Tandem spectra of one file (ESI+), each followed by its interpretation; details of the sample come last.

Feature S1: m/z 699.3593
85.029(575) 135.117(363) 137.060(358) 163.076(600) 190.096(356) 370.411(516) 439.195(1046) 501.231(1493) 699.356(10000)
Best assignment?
By mass alone: 137.060 C8H9O2+, 135.117 C10H15+. RT = 4.5 min

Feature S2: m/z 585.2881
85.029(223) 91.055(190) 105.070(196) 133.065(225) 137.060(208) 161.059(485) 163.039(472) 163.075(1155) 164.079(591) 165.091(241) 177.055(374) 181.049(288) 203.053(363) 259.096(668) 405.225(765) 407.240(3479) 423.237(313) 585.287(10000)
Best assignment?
Likely formula C27H46O12 ([M+Na]+, ion C27H46NaO12+). A better scan would help confirm this. Estimated probability 0.90. RT = 3.8 min.
Annotated peaks: 85.029 C4H5O2+ | 91.055 C7H7+ | 105.070 C8H9+ | 133.065 C9H9O+ | 137.060 C8H9O2+ | 161.059 C10H9O2+ | 163.039 C9H7O3+ | 163.075 C10H11O2+ | 165.091 C10H13O2+ | 177.055 C10H9O3+ | 181.049 C9H9O4+ | 203.053 C6H12NaO6+ | 259.096 C15H15O4+ | 405.225 C21H34NaO6+ | 407.240 C21H36NaO6+ | 423.237 C23H35O7+ | 585.287 C27H46NaO12+ precursor

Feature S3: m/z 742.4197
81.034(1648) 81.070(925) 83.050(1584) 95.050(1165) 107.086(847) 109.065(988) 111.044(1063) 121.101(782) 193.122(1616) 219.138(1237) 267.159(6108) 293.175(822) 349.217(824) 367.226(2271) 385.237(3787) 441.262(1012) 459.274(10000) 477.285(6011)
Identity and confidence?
Best ion formula, uncertain: C34H64NO16+. Another ion of the same compound would help confirm this. Estimated probability 0.72. RT = 4.0 min.
Annotated peaks: 81.034 C5H5O+ | 81.070 C6H9+ | 83.050 C5H7O+ | 95.050 C6H7O+ | 107.086 C8H11+ | 109.065 C7H9O+ | 111.044 C6H7O2+ | 121.101 C9H13+ | 193.122 C12H17O2+ | 219.138 C14H19O2+ | 267.159 C15H23O4+ | 293.175 C17H25O4+ | 349.217 C24H29O2+ | 367.226 C24H31O3+ | 385.237 C24H33O4+

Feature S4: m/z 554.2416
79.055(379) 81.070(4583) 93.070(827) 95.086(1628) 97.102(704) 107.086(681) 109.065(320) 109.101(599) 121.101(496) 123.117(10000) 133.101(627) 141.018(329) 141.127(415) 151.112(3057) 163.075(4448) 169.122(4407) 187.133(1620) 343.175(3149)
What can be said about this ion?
Formula candidates: C27H40NO9S+ (score 0.76, explains 100%). Assuming C27H40NO9S+: assigned ions: 343.175 C17H27O7+, 187.133 C10H19O3+, 169.122 C10H17O2+, 163.075 C10H11O2+, 151.112 C10H15O+, 141.127 C9H17O+, 133.101 C10H13+, 123.117 C9H15+, 121.101 C9H13+, 109.101 C8H13+, 107.086 C8H11+, 97.102 C7H13+, 95.086 C7H11+, 93.070 C7H9+, 81.070 C6H9+. RT = 4.0 min

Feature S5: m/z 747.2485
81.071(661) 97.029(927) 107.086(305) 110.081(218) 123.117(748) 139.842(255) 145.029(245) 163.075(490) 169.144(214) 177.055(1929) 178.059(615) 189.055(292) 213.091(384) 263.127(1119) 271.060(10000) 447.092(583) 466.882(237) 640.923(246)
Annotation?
By mass alone: 123.117 C9H15+, 97.029 C5H5O2+. RT = 4.1 min

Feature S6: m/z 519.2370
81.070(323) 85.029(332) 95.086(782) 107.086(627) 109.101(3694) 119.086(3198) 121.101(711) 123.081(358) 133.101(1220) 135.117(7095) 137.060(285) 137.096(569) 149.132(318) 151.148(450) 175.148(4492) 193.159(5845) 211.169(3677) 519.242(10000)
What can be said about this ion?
Formula candidates: C31H35O7+ (score 0.82, explains 98%). Assuming C31H35O7+: fragment formulas: 211.169 C13H23O2+, 193.159 C13H21O+, 175.148 C13H19+, 151.148 C11H19+, 149.132 C11H17+, 137.096 C9H13O+, 137.060 C8H9O2+, 135.117 C10H15+, 133.101 C10H13+, 123.081 C8H11O+, 121.101 C9H13+, 119.086 C9H11+, 109.101 C8H13+, 107.086 C8H11+, 95.086 C7H11+, 85.029 C4H5O2+, 81.070 C6H9+. RT = 3.5 min

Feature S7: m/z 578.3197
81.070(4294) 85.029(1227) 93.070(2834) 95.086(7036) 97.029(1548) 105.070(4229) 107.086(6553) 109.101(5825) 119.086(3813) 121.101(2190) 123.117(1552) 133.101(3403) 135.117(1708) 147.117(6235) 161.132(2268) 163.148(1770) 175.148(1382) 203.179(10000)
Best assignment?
By mass alone: 163.148 C12H19+, 161.132 C12H17+, 147.117 C11H15+, 135.117 C10H15+, 133.101 C10H13+, 123.117 C9H15+, 121.101 C9H13+, 119.086 C9H11+, 109.101 C8H13+, 107.086 C8H11+, 105.070 C8H9+, 97.029 C5H5O2+, 95.086 C7H11+, 93.070 C7H9+. RT = 3.9 min

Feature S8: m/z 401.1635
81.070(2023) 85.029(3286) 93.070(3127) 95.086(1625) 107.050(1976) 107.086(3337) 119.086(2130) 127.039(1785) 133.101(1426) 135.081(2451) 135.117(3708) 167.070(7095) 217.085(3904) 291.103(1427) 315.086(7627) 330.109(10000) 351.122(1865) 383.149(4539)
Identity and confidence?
Best ion formula, uncertain: C18H26NO9+. The selected precursor is its M+1 isotope peak. Estimated probability 0.69. RT = 3.5 min

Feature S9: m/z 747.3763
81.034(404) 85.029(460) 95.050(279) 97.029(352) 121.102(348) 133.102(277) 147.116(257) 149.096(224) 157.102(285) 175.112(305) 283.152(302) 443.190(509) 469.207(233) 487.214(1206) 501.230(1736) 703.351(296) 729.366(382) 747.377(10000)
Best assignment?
Likely formula C34H60O16 ([M+Na]+, ion C34H60NaO16+). Estimated probability 0.73. RT = 3.9 min.
Annotated peaks: 81.034 C5H5O+ | 85.029 C4H5O2+ | 95.050 C6H7O+ | 97.029 C5H5O2+ | 121.102 C9H13+ | 133.102 C10H13+ | 147.116 C11H15+ | 149.096 C10H13O+ | 157.102 C12H13+ | 175.112 C12H15O+ | 283.152 C13H24NaO5+ | 443.190 C19H32NaO10+ | 487.214 C21H36NaO11+ | 501.230 C22H38NaO11+ | 703.351 C32H56NaO15+ loss of C2H4O | 729.366 C34H58NaO15+ loss of H2O | 747.377 C34H60NaO16+ precursor

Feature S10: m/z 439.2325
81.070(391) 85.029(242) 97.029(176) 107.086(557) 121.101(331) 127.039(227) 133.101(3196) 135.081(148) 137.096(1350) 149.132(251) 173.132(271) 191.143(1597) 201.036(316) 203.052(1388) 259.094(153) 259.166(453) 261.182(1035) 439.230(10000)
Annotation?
By mass alone: 149.132 C11H17+, 137.096 C9H13O+, 133.101 C10H13+, 127.039 C6H7O3+, 121.101 C9H13+, 107.086 C8H11+, 97.029 C5H5O2+, 85.029 C4H5O2+, 81.070 C6H9+. RT = 3.7 min

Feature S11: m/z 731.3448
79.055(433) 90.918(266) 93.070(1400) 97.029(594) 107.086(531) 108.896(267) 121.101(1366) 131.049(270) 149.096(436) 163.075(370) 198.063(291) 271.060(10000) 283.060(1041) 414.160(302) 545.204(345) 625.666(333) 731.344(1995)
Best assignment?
By mass alone: 121.101 C9H13+, 97.029 C5H5O2+, 93.070 C7H9+. RT = 4.2 min

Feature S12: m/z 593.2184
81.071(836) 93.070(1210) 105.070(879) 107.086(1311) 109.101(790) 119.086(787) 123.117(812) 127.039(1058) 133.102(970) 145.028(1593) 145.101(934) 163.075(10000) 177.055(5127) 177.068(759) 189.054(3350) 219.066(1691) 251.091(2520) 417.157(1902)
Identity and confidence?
By mass alone: 127.039 C6H7O3+, 123.117 C9H15+, 119.086 C9H11+, 109.101 C8H13+, 105.070 C8H9+. RT = 3.6 min

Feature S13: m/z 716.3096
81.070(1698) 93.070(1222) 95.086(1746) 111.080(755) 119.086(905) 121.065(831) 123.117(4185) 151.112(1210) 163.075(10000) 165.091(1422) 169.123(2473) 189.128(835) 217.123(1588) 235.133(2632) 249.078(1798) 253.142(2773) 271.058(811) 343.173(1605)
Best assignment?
By mass alone: 169.123 C10H17O2+, 165.091 C10H13O2+, 151.112 C10H15O+, 123.117 C9H15+, 121.065 C8H9O+, 119.086 C9H11+, 111.080 C7H11O+, 95.086 C7H11+, 93.070 C7H9+, 81.070 C6H9+. RT = 4.4 min

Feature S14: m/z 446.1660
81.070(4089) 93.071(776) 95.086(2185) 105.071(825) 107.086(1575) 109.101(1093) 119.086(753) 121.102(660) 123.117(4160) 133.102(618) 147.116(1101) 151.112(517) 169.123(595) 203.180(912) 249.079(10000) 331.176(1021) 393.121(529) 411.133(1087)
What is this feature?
By mass alone: 151.112 C10H15O+, 133.102 C10H13+, 123.117 C9H15+, 109.101 C8H13+, 107.086 C8H11+, 95.086 C7H11+, 81.070 C6H9+. RT = 4.4 min

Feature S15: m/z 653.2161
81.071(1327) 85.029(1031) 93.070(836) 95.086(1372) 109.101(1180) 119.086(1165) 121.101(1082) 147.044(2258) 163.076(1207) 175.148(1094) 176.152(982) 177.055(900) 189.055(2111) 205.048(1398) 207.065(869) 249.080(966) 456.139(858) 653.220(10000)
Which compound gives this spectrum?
By mass alone: 121.101 C9H13+, 119.086 C9H11+, 109.101 C8H13+, 95.086 C7H11+, 93.070 C7H9+, 85.029 C4H5O2+. RT = 3.9 min

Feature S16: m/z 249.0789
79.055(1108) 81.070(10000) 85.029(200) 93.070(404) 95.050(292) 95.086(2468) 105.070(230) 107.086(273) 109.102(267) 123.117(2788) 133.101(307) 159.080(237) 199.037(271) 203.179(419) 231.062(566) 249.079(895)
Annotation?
Formula candidates: C10H17O5S+ (score 0.66, explains 67%); C13H14ClN2O+ (score 0.14, explains 62%). The first would be C10H16O5S as [M+H]+. Assuming C10H17O5S+: main product ions: 123.117 C9H15+, 95.086 C7H11+, 93.070 C7H9+, 81.070 C6H9+, 79.055 C6H7+. RT = 4.1 min

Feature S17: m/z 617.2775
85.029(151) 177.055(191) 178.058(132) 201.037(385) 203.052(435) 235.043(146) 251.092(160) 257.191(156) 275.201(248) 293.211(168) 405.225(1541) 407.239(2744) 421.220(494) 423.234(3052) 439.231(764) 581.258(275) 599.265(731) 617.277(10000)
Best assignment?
Likely formula C27H46O14 ([M+Na]+, ion C27H46NaO14+). RT = 3.7 min

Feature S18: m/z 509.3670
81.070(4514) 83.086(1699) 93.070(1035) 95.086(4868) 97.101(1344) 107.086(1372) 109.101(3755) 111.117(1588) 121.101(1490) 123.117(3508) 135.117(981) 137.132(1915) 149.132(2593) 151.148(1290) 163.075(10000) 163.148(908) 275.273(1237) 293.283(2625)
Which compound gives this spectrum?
By mass alone: 163.148 C12H19+, 151.148 C11H19+, 149.132 C11H17+, 137.132 C10H17+, 135.117 C10H15+, 123.117 C9H15+, 121.101 C9H13+, 111.117 C8H15+, 109.101 C8H13+, 107.086 C8H11+, 97.101 C7H13+, 95.086 C7H11+, 93.070 C7H9+, 83.086 C6H11+, 81.070 C6H9+. Formula candidates: C26H53O9+ (score 0.46, explains 91%). RT = 4.0 min

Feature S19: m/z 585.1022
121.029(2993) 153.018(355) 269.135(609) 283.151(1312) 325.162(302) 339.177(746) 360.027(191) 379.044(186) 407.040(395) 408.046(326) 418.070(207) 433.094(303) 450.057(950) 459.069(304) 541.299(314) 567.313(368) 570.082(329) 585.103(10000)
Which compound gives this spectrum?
Best ion formula, uncertain: C31H21O12+. RT = 4.3 min

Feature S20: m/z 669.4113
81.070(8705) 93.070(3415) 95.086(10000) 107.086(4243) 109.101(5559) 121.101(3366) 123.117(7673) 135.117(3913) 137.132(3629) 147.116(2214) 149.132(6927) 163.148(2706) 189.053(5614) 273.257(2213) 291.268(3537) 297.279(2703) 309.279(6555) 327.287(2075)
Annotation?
By mass alone: 163.148 C12H19+, 149.132 C11H17+, 137.132 C10H17+, 135.117 C10H15+, 123.117 C9H15+, 121.101 C9H13+, 109.101 C8H13+, 107.086 C8H11+, 95.086 C7H11+, 93.070 C7H9+. RT = 3.8 min

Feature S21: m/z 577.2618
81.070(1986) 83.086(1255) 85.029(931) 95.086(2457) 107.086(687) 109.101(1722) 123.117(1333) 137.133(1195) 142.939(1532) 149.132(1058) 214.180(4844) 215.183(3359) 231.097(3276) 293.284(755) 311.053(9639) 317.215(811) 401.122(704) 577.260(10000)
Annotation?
By mass alone: 149.132 C11H17+, 137.133 C10H17+, 123.117 C9H15+, 109.101 C8H13+, 107.086 C8H11+, 95.086 C7H11+, 85.029 C4H5O2+, 81.070 C6H9+. RT = 4.1 min

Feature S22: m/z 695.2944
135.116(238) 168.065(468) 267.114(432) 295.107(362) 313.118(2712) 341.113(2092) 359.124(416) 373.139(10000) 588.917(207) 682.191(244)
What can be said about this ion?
Likely formula C35H42N4O11 ([M+H]+, ion C35H43N4O11+). Class: Tetrapyrroles and derivatives. Estimated probability 0.79. RT = 3.5 min.
Annotated peaks: 168.065 C8H10NO3+ | 267.114 C16H15N2O2+ | 313.118 C17H17N2O4+ | 341.113 C18H17N2O5+ | 359.124 C18H19N2O6+ | 373.139 C19H21N2O6+

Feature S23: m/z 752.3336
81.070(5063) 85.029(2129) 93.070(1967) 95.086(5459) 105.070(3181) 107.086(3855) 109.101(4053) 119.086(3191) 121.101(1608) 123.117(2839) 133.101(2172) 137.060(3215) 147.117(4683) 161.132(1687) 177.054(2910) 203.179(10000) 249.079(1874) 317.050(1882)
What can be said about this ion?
Likely formula C33H50O18 ([M+NH4]+, ion C33H54NO18+). Estimated probability 0.89. RT = 4.3 min.
Annotated peaks: 81.070 C6H9+ | 85.029 C4H5O2+ | 93.070 C7H9+ | 95.086 C7H11+ | 105.070 C8H9+ | 107.086 C8H11+ | 109.101 C8H13+ | 119.086 C9H11+ | 121.101 C9H13+ | 123.117 C9H15+ | 133.101 C10H13+ | 137.060 C8H9O2+ | 147.117 C11H15+ | 161.132 C12H17+ | 177.054 C10H9O3+ | 203.179 C15H23+ | 249.079 C16H11NO2+• | 317.050 C12H13O10+

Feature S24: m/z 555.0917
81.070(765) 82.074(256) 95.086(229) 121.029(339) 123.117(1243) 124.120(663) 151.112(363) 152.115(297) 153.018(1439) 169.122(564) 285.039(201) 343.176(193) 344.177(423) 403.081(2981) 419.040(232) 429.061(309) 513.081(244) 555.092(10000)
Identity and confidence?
Likely formula C30H18O11 ([M+H]+, ion C30H19O11+). Estimated probability 0.88. RT = 4.2 min.
Annotated peaks: 121.029 C7H5O2+ | 153.018 C7H5O4+ | 285.039 C15H9O6+ | 403.081 C23H15O7+ | 429.061 C24H13O8+ | 513.081 C28H17O10+ loss of C2H2O | 555.092 C30H19O11+ precursor
Possible structures for C30H18O11 [M+H]+ (probability): O=c1cc(-c2ccc(O)c(O)c2-c2c(O)cc(O)c3c(=O)cc(-c4ccc(O)cc4)oc23)oc2cc(O)cc(O)c12, p=0.11 | other, p=0.89

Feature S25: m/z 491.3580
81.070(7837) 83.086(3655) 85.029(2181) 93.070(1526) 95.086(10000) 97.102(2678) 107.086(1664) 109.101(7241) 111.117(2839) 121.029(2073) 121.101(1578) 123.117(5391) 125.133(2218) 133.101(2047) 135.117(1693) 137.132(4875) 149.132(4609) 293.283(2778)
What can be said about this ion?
By mass alone: 149.132 C11H17+, 137.132 C10H17+, 135.117 C10H15+, 133.101 C10H13+, 125.133 C9H17+, 123.117 C9H15+, 121.101 C9H13+, 111.117 C8H15+, 109.101 C8H13+, 107.086 C8H11+, 97.102 C7H13+, 95.086 C7H11+, 93.070 C7H9+, 85.029 C4H5O2+, 83.086 C6H11+. RT = 4.0 min

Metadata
Species: Stachytarpheta cayennensis
Mass spectrometer: Q Exactive
Material: plant
Extract: methanol-water (4:1)
Latitude and longitude as deposited: 21.62 N, 158.01 W
Method: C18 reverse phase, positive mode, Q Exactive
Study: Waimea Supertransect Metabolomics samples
